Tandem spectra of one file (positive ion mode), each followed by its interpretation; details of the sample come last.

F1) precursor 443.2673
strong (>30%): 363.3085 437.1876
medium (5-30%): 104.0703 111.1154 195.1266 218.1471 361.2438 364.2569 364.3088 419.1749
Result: Ion formula C20H43O8S+; adduct and structure open. A better scan would help confirm this. Some main peaks are unassigned, so the spectrum may be mixed. RT 6.1 min.

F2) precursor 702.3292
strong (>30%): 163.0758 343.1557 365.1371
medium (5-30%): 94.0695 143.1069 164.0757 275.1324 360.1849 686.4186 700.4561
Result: Tentative composition C40H48NO10+. This ion alone may not settle the call. RT 6.2 min.
Peaks: 143.1069: C8H15O2+; 163.0758: C10H11O2+; 343.1557: C20H23O5+; 365.1371: C22H21O5+

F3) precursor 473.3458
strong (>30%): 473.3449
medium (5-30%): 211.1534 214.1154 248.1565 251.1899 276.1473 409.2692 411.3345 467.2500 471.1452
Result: Tentative composition C24H50NaO7+. This ion alone may not settle the call. RT 6.3 min.

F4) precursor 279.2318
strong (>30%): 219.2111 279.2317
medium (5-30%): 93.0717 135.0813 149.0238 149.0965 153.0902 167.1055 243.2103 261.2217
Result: Ion formula C18H31O2+; adduct and structure open. A better scan would help confirm this. RT 6.3 min.
Peaks: 93.0717: C7H9+; 135.0813: C9H11O+; 149.0965: C10H13O+; 153.0902: C9H13O2+; 167.1055: C10H15O2+; 219.2111: C16H27+ loss of C2H4O2; 243.2103: C18H27+ loss of 2 H2O; 261.2217: C18H29O+ loss of H2O; 279.2317: precursor

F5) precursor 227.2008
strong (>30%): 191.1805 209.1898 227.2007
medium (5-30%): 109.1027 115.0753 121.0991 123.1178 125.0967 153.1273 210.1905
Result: [M+H]+ of C14H26O2; a weak lead is delta-Tetradecalactone, CCCCCCCCCC1CCCC(=O)O1 or something close to it. RT 6.5 min.
Ranked candidates for C14H26O2 [M+H]+: delta-Tetradecalactone, CCCCCCCCCC1CCCC(=O)O1 (0.36); gamma-Tetradecalactone, CCCCCCCCCCC1CCC(=O)O1 (0.07); 8-heptyloxocan-2-one, CCCCCCCC1CCCCCC(=O)O1 (0.04); not listed (0.53)
Peaks: 109.1027: C8H13+; 115.0753: C6H11O2+; 123.1178: C9H15+; 125.0967: C8H13O+; 153.1273: C10H17O+ loss of C4H10O; 191.1805: C14H23+ loss of 2 H2O; 209.1898: C14H25O+ loss of H2O; 227.2007: precursor

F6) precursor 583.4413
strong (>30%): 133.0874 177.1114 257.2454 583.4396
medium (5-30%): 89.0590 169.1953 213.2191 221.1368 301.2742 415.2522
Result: [M+H]+ of C30H62O10; a weak lead is Polidocanol, CCCCCCCCCCCCOCCOCCOCCOCCOCCOCCOCCOCCOCCO or something close to it. Likely class: Organooxygen compounds. RT 6.6 min.
Ranked candidates for C30H62O10 [M+H]+: Polidocanol, CCCCCCCCCCCCOCCOCCOCCOCCOCCOCCOCCOCCOCCO (0.55); not listed (0.45)
Peaks: 89.0590: C4H9O2+; 133.0874: C6H13O3+; 169.1953: C12H25+; 177.1114: C8H17O4+; 213.2191: C14H29O+; 221.1368: C10H21O5+; 257.2454: C16H33O2+; 301.2742: C18H37O3+; 415.2522: C18H39O10+; 583.4396: precursor

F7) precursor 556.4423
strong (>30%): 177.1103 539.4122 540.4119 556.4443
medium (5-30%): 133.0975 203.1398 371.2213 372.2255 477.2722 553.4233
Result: Tentative composition C28H62NO9+. RT 6.7 min.
Peaks: 177.1103: C8H17O4+; 372.2255: C15H34NO9+; 539.4122: C28H59O9+ loss of NH3; 540.4119: C27H58NO9+ loss of CH4; 556.4443: precursor

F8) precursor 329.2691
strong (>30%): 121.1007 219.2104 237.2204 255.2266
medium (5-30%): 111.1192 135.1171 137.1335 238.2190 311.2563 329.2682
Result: A weak lead: MG 16:1, C19H36O4, [M+H]+. RT 6.8 min.
Peaks: 121.1007: C9H13+; 135.1171: C10H15+; 137.1335: C10H17+; 219.2104: C16H27+; 237.2204: C16H29O+ loss of C3H8O3; 311.2563: C19H35O3+ loss of H2O; 329.2682: precursor

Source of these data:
Species: Homo sapiens
Instrument: maXis
Run details: method: reverse phase C18, positive ESI, Maxis Impact II; time: Week 8; clinical group: healthy; material: skin swab, lower back
Study: Lululemon clothes study
